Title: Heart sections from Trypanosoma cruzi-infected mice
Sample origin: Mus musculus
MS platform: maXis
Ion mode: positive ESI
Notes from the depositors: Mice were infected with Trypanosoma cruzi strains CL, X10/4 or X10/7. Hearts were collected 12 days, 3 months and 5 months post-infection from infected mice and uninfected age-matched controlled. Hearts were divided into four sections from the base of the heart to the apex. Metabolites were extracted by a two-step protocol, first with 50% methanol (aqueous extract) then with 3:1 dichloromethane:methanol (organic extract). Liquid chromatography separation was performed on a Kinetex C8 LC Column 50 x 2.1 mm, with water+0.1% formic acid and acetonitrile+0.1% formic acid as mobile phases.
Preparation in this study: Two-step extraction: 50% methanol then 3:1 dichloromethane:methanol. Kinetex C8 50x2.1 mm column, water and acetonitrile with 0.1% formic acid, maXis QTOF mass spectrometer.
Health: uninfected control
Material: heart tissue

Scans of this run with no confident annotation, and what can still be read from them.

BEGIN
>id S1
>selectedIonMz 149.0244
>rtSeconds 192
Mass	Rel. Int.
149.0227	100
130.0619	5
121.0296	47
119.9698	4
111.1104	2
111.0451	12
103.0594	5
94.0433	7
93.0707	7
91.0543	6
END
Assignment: Tentative composition C8H5O3+. Estimated probability 0.77.
Fragment ions: 121.0296 = C7H5O2+ | 149.0227 = precursor

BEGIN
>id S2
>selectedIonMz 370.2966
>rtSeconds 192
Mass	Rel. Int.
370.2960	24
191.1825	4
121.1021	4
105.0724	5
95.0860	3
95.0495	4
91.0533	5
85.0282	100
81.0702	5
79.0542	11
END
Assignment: Tentatively the lipid CAR 14:1 (C21H40NO4, [M]+). Estimated probability 0.60.
Fragment ions: 79.0542 = C6H7+ | 81.0702 = C6H9+ | 85.0282 = C4H5O2+ | 91.0533 = C7H7+ | 121.1021 = C9H13+ | 370.2960 = precursor

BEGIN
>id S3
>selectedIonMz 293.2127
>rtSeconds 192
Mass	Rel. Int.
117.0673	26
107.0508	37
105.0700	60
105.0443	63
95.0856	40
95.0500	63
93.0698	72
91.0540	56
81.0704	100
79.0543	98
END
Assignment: Composition C18H29O3+; not identified further. This scan alone may not settle the call. Estimated probability 0.91.
Fragment ions: 79.0543 = C6H7+ | 81.0704 = C6H9+ | 91.0540 = C7H7+ | 93.0698 = C7H9+ | 95.0500 = C6H7O+ | 95.0856 = C7H11+ | 105.0700 = C8H9+

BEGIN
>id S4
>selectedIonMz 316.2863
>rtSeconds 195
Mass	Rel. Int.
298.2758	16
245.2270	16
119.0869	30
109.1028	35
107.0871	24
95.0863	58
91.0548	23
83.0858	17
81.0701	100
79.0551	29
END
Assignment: Composition C18H38NO3+; not identified further. This scan alone may not settle the call. Estimated probability 0.97.
Fragment ions: 79.0551 = C6H7+ | 81.0701 = C6H9+ | 83.0858 = C6H11+ | 91.0548 = C7H7+ | 95.0863 = C7H11+ | 119.0869 = C9H11+ | 245.2270 = C18H29+ | 298.2758 = C18H36NO2+

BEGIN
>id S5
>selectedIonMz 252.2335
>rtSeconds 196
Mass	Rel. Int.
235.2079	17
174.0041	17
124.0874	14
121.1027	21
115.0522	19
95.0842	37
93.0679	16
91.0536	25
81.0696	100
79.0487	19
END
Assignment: Composition C16H30NO+; not identified further.

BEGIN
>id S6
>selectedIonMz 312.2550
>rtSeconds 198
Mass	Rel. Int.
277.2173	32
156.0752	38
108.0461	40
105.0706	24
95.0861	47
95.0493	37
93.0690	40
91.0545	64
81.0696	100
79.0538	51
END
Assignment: Tentative composition C18H34NO3+. This scan alone may not settle the call. Estimated probability 0.88.
Fragment ions: 79.0538 = C6H7+ | 81.0696 = C6H9+ | 91.0545 = C7H7+ | 93.0690 = C7H9+ | 95.0493 = C6H7O+ | 95.0861 = C7H11+ | 105.0706 = C8H9+ | 277.2173 = C18H29O2+

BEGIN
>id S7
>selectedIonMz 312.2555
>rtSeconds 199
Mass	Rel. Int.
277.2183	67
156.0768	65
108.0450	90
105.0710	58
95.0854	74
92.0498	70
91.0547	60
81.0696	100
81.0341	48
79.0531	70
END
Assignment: Tentative composition C18H34NO3+. Estimated probability 0.80.
Fragment ions: 81.0341 = C5H5O+ | 81.0696 = C6H9+ | 91.0547 = C7H7+ | 92.0498 = C6H6N+ | 95.0854 = C7H11+ | 105.0710 = C8H9+ | 108.0450 = C6H6NO+ | 277.2183 = C18H29O2+

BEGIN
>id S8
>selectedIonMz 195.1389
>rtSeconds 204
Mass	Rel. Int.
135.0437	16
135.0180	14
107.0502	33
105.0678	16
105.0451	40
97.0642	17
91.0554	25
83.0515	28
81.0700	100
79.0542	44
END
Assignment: Ion C12H19O2+, likely [M+H]+ of C12H18O2; structure open. Estimated probability 0.80.
Structure candidates for C12H18O2 [M+H]+, most likely first: Sedanolide, CCCCC1OC(=O)C2=CCCCC21 (0.32) | 6-(1-hydroxycyclohexyl)cyclohex-2-en-1-one, O=C1C=CCCC1C1(O)CCCCC1 (0.06) | not listed (0.62)
Fragment ions: 79.0542 = C6H7+ | 81.0700 = C6H9+ | 91.0554 = C7H7+ | 97.0642 = C6H9O+ | 107.0502 = C7H7O+

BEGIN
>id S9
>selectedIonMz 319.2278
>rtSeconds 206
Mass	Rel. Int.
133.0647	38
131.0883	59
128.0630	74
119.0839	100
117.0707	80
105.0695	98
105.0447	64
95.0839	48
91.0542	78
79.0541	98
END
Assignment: Composition C20H31O3+; not identified further. Estimated probability 1.00.
Fragment ions: 79.0541 = C6H7+ | 91.0542 = C7H7+ | 105.0695 = C8H9+ | 117.0707 = C9H9+ | 128.0630 = C10H8+• | 133.0647 = C9H9O+

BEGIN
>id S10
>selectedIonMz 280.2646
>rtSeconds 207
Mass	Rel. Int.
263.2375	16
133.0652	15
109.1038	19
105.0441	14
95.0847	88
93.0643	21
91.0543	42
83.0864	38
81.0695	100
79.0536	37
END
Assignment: Composition C18H34NO+; not identified further. Estimated probability 0.99.
Fragment ions: 79.0536 = C6H7+ | 81.0695 = C6H9+ | 83.0864 = C6H11+ | 91.0543 = C7H7+ | 95.0847 = C7H11+ | 263.2375 = C18H31O+

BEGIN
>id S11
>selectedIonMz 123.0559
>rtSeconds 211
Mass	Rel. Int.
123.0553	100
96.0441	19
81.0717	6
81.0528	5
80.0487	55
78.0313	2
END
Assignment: Likely Nicotinamide, NC(=O)c1cccnc1 (C6H6N2O, [M+H]+). Estimated probability 0.89.
Structure candidates for C6H6N2O [M+H]+, most likely first: Nicotinamide, NC(=O)c1cccnc1 (0.89) | not listed (0.11)
Fragment ions: 80.0487 = C5H6N+ | 96.0441 = C5H6NO+ | 123.0553 = precursor

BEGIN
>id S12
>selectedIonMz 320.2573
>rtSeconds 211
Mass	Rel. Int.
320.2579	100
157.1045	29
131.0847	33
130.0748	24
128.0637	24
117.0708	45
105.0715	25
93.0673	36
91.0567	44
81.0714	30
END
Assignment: Composition C20H34NO2+; not identified further. This scan alone may not settle the call. Much of the strong signal is not assigned to this ion.

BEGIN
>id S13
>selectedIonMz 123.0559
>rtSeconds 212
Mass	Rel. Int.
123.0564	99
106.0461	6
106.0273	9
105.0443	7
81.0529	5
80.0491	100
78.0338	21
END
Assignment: Likely Nicotinamide, NC(=O)c1cccnc1 (C6H6N2O, [M+H]+). Class: Pyridines and derivatives. Estimated probability 0.88.
Structure candidates for C6H6N2O [M+H]+, most likely first: Nicotinamide, NC(=O)c1cccnc1 (0.88) | not listed (0.12)
Fragment ions: 78.0338 = C5H4N+ | 80.0491 = C5H6N+ | 105.0443 = C6H5N2+ | 123.0564 = precursor

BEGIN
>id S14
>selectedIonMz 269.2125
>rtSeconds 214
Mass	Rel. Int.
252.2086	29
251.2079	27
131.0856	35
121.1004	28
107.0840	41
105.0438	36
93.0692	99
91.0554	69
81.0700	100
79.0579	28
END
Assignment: Tentative composition C16H29O3+.

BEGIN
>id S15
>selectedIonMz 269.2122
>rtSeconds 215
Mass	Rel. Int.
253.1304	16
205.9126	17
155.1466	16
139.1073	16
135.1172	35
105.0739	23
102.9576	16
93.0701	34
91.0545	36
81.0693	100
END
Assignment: Tentative composition C16H29O3+. Much of the strong signal is not assigned to this ion.

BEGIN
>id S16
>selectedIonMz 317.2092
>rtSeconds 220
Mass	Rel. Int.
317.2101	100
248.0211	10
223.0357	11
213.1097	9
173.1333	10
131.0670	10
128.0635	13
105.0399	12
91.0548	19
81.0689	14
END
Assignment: Tentative composition C18H30NaO3+.

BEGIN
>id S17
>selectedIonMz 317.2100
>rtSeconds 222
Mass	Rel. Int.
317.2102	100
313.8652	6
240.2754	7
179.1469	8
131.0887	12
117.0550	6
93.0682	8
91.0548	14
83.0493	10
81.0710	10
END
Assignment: Tentative composition C20H29O3+. This scan alone may not settle the call.

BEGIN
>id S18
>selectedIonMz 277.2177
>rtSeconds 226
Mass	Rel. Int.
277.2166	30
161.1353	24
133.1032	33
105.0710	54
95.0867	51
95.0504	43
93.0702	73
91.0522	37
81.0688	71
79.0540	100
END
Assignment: Composition C18H29O2+; not identified further. This scan alone may not settle the call.

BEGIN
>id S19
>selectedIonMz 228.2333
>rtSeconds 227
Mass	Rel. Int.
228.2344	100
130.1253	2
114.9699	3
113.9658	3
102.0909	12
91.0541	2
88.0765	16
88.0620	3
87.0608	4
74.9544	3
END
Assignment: Ion C14H30NO+, likely [M+H]+ of C14H29NO; structure open.

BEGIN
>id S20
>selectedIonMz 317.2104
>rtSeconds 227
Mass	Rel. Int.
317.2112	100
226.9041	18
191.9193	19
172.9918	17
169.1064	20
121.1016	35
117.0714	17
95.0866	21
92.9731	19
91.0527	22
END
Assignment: Tentative composition C20H29O3+. This scan alone may not settle the call. Much of the strong signal is not assigned to this ion.

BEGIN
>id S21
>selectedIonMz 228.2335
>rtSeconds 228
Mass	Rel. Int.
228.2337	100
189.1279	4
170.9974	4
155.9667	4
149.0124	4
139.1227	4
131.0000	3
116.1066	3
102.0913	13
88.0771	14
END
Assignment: Tentative composition C14H30NO+.

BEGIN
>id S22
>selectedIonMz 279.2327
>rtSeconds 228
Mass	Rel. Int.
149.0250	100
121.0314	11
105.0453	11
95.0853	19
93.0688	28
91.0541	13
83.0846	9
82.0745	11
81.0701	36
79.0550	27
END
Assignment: Composition C18H31O2+; not identified further. Much of the strong signal is not assigned to this ion.

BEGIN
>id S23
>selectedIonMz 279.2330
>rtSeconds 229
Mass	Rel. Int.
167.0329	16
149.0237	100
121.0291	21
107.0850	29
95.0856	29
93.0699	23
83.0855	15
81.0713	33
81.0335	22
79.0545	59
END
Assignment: Composition C18H31O2+; not identified further. Estimated probability 0.99.
Fragment ions: 79.0545 = C6H7+ | 81.0335 = C5H5O+ | 83.0855 = C6H11+ | 93.0699 = C7H9+ | 95.0856 = C7H11+ | 107.0850 = C8H11+

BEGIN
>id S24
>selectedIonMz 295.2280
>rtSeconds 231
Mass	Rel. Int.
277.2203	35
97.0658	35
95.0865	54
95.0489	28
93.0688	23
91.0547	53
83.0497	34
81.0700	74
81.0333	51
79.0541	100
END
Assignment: Composition C18H31O3+; not identified further. This scan alone may not settle the call. Estimated probability 0.98.
Fragment ions: 79.0541 = C6H7+ | 81.0333 = C5H5O+ | 81.0700 = C6H9+ | 83.0497 = C5H7O+ | 91.0547 = C7H7+ | 93.0688 = C7H9+ | 95.0489 = C6H7O+ | 95.0865 = C7H11+ | 97.0658 = C6H9O+

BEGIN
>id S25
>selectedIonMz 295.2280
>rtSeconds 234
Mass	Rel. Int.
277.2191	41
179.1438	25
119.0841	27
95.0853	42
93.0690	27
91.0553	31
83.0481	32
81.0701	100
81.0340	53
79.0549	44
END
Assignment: Composition C18H31O3+; not identified further. This scan alone may not settle the call. Estimated probability 0.97.
Fragment ions: 79.0549 = C6H7+ | 81.0340 = C5H5O+ | 81.0701 = C6H9+ | 83.0481 = C5H7O+ | 91.0553 = C7H7+ | 93.0690 = C7H9+ | 95.0853 = C7H11+ | 179.1438 = C12H19O+

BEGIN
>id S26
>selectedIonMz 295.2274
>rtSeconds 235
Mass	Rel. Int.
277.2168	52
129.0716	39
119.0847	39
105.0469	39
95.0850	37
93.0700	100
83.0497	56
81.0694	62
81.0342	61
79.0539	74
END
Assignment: Composition C18H31O3+; not identified further. This scan alone may not settle the call. Estimated probability 0.97.
Fragment ions: 79.0539 = C6H7+ | 81.0342 = C5H5O+ | 81.0694 = C6H9+ | 83.0497 = C5H7O+ | 93.0700 = C7H9+ | 95.0850 = C7H11+ | 119.0847 = C9H11+ | 277.2168 = C18H29O2+

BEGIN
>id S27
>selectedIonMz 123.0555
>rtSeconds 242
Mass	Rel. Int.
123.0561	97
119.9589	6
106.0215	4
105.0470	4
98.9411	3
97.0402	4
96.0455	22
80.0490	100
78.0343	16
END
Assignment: Likely Nicotinamide, NC(=O)c1cccnc1 (C6H6N2O, [M+H]+). Estimated probability 0.89.
Structure candidates for C6H6N2O [M+H]+, most likely first: Nicotinamide, NC(=O)c1cccnc1 (0.89) | not listed (0.11)
Fragment ions: 78.0343 = C5H4N+ | 80.0490 = C5H6N+ | 96.0455 = C5H6NO+ | 123.0561 = precursor

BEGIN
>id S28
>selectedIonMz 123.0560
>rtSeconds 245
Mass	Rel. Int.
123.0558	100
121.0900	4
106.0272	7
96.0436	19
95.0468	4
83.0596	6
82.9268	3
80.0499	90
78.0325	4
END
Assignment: Likely Nicotinamide, NC(=O)c1cccnc1 (C6H6N2O, [M+H]+). Estimated probability 0.88.
Structure candidates for C6H6N2O [M+H]+, most likely first: Nicotinamide, NC(=O)c1cccnc1 (0.88) | not listed (0.12)
Fragment ions: 80.0499 = C5H6N+ | 96.0436 = C5H6NO+ | 123.0558 = precursor

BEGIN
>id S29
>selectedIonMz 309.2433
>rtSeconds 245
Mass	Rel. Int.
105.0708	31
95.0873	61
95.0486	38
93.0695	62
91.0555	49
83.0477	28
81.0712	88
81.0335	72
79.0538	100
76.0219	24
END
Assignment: Ion C19H33O3+, likely [M+H]+ of C19H32O3; structure open. Estimated probability 0.82.
Fragment ions: 79.0538 = C6H7+ | 81.0335 = C5H5O+ | 81.0712 = C6H9+ | 91.0555 = C7H7+ | 93.0695 = C7H9+ | 95.0486 = C6H7O+ | 105.0708 = C8H9+

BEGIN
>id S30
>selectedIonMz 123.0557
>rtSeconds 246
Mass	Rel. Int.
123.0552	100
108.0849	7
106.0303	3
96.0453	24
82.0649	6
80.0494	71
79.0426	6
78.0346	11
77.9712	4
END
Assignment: Likely Nicotinamide, NC(=O)c1cccnc1 (C6H6N2O, [M+H]+). Estimated probability 0.89.
Structure candidates for C6H6N2O [M+H]+, most likely first: Nicotinamide, NC(=O)c1cccnc1 (0.89) | not listed (0.11)
Fragment ions: 78.0346 = C5H4N+ | 80.0494 = C5H6N+ | 96.0453 = C5H6NO+ | 123.0552 = precursor
